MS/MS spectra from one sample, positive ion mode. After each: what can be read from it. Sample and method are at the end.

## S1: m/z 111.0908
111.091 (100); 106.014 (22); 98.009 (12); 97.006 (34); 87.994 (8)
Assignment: Composition C6H11N2+; not identified further. A better scan would help confirm this. Retention 9.5 min.

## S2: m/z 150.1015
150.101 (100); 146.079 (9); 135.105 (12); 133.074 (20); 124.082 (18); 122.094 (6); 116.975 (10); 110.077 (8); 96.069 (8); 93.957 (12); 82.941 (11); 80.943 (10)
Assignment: Ion formula probably C8H12N3+. A better scan would help confirm this. Retention 9.6 min.

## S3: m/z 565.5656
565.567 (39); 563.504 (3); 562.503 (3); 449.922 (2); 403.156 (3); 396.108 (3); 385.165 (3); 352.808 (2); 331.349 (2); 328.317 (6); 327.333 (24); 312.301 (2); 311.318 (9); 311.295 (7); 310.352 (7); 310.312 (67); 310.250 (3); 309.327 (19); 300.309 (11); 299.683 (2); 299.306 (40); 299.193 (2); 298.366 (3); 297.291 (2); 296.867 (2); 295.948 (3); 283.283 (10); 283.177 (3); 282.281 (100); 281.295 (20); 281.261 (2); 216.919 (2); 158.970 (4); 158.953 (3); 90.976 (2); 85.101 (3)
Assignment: Likely N-[2-(hexadecanoylamino)ethyl]octadecanamide, CCCCCCCCCCCCCCCCCC(=O)NCCNC(=O)CCCCCCCCCCCCCCC or a close isomer (C36H72N2O2, [M+H]+). Retention 9.6 min.
Possible structures for C36H72N2O2 [M+H]+ (probability): N-[2-(hexadecanoylamino)ethyl]octadecanamide, CCCCCCCCCCCCCCCCCC(=O)NCCNC(=O)CCCCCCCCCCCCCCC, p=72% | none of these, p=28%
Fragment ions: 281.295 = C18H37N2+ | 282.281 = C18H36NO+ | 299.306 = C18H39N2O+ | 309.327 = C20H41N2+ | 310.312 = C20H40NO+ | 311.295 = C20H39O2+ | 327.333 = C20H43N2O+ | 565.567 = C36H73N2O2+ (precursor)

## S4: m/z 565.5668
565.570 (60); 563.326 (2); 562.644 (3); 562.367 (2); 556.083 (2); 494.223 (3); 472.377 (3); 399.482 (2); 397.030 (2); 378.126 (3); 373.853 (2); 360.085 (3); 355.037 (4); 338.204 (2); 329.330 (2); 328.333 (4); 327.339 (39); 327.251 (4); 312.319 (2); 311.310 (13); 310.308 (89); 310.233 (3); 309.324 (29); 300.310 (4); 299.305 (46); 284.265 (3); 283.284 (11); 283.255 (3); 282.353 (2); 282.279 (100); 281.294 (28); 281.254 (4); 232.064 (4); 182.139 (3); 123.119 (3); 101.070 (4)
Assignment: Likely N-[2-(hexadecanoylamino)ethyl]octadecanamide, CCCCCCCCCCCCCCCCCC(=O)NCCNC(=O)CCCCCCCCCCCCCCC or a close isomer (C36H72N2O2, [M+H]+). Retention 9.6 min.
Possible structures for C36H72N2O2 [M+H]+ (probability): N-[2-(hexadecanoylamino)ethyl]octadecanamide, CCCCCCCCCCCCCCCCCC(=O)NCCNC(=O)CCCCCCCCCCCCCCC, p=72% | none of these, p=28%
Fragment ions: 101.070 = C4H9N2O+ | 281.294 = C18H37N2+ | 282.279 = C18H36NO+ | 299.305 = C18H39N2O+ | 309.324 = C20H41N2+ | 310.308 = C20H40NO+ | 327.339 = C20H43N2O+ | 565.570 = C36H73N2O2+ (precursor)

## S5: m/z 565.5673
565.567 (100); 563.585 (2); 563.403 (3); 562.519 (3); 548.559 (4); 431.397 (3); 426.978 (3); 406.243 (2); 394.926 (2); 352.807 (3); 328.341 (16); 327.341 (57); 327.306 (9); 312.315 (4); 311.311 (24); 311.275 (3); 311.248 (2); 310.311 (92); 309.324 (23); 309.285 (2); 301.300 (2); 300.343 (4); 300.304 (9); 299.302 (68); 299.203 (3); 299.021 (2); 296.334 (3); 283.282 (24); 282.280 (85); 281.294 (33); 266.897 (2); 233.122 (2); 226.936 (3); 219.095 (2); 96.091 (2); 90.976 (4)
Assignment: Likely N-[2-(hexadecanoylamino)ethyl]octadecanamide, CCCCCCCCCCCCCCCCCC(=O)NCCNC(=O)CCCCCCCCCCCCCCC or a close isomer (C36H72N2O2, [M+H]+). Retention 9.6 min.
Possible structures for C36H72N2O2 [M+H]+ (probability): N-[2-(hexadecanoylamino)ethyl]octadecanamide, CCCCCCCCCCCCCCCCCC(=O)NCCNC(=O)CCCCCCCCCCCCCCC, p=71% | none of these, p=29%
Fragment ions: 281.294 = C18H37N2+ | 282.280 = C18H36NO+ | 299.302 = C18H39N2O+ | 309.324 = C20H41N2+ | 310.311 = C20H40NO+ | 565.567 = C36H73N2O2+ (precursor)

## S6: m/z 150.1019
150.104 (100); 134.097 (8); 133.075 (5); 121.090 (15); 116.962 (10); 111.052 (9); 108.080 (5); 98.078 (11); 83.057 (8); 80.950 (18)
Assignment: Ion formula probably C8H12N3+. A better scan would help confirm this. Retention 9.8 min.

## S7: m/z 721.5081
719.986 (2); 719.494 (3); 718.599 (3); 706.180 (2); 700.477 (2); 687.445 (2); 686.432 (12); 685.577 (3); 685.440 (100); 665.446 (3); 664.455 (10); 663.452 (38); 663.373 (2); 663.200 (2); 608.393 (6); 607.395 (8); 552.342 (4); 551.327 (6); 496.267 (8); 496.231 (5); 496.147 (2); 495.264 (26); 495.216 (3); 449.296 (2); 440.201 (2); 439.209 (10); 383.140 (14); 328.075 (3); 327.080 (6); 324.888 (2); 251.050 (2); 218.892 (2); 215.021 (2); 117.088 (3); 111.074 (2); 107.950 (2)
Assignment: Ion formula probably C44H70N2O4P+. This ion alone may not settle the call. Much of the strong signal is not assigned to this ion. Retention 9.9 min.

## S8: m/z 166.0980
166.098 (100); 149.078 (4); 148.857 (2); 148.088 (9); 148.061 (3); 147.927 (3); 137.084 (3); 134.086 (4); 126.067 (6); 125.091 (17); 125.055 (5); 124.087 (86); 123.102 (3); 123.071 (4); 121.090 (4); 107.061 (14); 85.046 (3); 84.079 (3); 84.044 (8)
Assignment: Ion formula probably C8H12N3O+. Retention 9.9 min.
Possible structures for C8H11N3O [M+H]+ (probability): N-(4,6-dimethylpyrimidin-2-yl)acetamide, CC(=O)Nc1nc(C)cc(C)n1, p=19% | none of these, p=81%
Fragment ions: 84.044 = C4H6NO+ (loss of C4H6N2) | 107.061 = C6H7N2+ (loss of C2H5NO) | 124.087 = C6H10N3+ (loss of C2H2O) | 126.067 = C5H8N3O+ (loss of C3H4) | 166.098 = C8H12N3O+ (precursor)

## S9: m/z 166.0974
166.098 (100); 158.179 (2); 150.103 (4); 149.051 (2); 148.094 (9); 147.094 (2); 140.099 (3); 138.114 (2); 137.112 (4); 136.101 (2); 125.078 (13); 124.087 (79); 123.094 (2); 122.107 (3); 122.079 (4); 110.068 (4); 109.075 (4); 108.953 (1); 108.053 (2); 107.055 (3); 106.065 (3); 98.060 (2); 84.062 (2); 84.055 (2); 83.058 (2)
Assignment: Ion C8H12N3O+, likely [M+H]+ of C8H11N3O; structure open. A better scan would help confirm this. Retention 9.9 min.
Possible structures for C8H11N3O [M+H]+ (probability): N-(2,5-dimethylpyrimidin-4-yl)acetamide, CC(=O)Nc1nc(C)ncc1C (in silico), p=8% | CC(=O)Nc1cnc(C)nc1C (in silico), p=4% | CC(=O)Nc1nc(C)cnc1C (in silico), p=3% | none of these, p=85%
Fragment ions: 109.075 = C6H9N2+ (loss of C2H3NO) | 124.087 = C6H10N3+ (loss of C2H2O) | 166.098 = C8H12N3O+ (precursor)

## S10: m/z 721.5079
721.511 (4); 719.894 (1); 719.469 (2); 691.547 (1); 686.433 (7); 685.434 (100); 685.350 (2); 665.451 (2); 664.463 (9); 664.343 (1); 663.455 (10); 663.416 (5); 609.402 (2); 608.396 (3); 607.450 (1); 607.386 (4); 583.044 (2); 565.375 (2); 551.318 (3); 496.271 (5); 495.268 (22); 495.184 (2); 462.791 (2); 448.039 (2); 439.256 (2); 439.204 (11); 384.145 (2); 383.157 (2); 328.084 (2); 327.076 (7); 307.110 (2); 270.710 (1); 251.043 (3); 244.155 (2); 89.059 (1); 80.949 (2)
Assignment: Ion formula probably C44H70N2O4P+. This ion alone may not settle the call. Much of the strong signal is not assigned to this ion. Retention 9.9 min.

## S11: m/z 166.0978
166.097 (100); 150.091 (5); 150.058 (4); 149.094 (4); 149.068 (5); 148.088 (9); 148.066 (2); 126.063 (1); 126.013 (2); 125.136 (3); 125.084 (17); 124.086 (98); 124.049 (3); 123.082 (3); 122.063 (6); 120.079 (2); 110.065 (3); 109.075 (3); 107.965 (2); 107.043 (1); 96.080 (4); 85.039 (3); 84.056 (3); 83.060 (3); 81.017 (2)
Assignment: Ion C8H12N3O+, likely [M+H]+ of C8H11N3O; structure open. A better scan would help confirm this. Retention 9.9 min.
Possible structures for C8H11N3O [M+H]+ (probability): N-(2,5-dimethylpyrimidin-4-yl)acetamide, CC(=O)Nc1nc(C)ncc1C (in silico), p=8% | CC(=O)Nc1cnc(C)nc1C (in silico), p=4% | CC(=O)Nc1nc(C)cnc1C (in silico), p=3% | none of these, p=85%
Fragment ions: 124.086 = C6H10N3+ (loss of C2H2O) | 148.088 = C8H10N3+ (loss of H2O) | 166.097 = C8H12N3O+ (precursor)

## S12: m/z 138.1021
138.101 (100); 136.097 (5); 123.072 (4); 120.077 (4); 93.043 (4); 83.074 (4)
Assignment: Composition C7H12N3+; not identified further. A better scan would help confirm this. Retention 9.9 min.

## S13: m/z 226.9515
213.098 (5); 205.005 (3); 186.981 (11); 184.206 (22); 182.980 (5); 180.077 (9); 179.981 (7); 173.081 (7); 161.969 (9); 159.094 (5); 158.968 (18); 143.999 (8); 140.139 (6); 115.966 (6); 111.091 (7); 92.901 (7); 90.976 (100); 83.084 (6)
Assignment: Probably not a sample metabolite as such: salt cluster ion, C3H3O6Na4+. Retention 9.9 min.

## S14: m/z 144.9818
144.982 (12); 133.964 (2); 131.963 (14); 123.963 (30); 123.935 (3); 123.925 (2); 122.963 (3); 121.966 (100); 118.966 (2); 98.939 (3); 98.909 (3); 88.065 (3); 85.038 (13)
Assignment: Reads as inorganic or metal-containing ion. Retention 10.0 min.

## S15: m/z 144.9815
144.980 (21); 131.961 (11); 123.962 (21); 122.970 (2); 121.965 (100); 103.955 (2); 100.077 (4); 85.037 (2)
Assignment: Reads as inorganic or metal-containing ion. Retention 10.0 min.

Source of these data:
Species named by the depositors: Escherichia coli
Mass spectrometer: maXis 4G
Material: culture supernatant
Extract: solid-phase extraction, methanol eluate
Medium: tryptic soy broth
Project: AMG Bloom Attack
Keywords: bacteria, cultures, bloom
MassIVE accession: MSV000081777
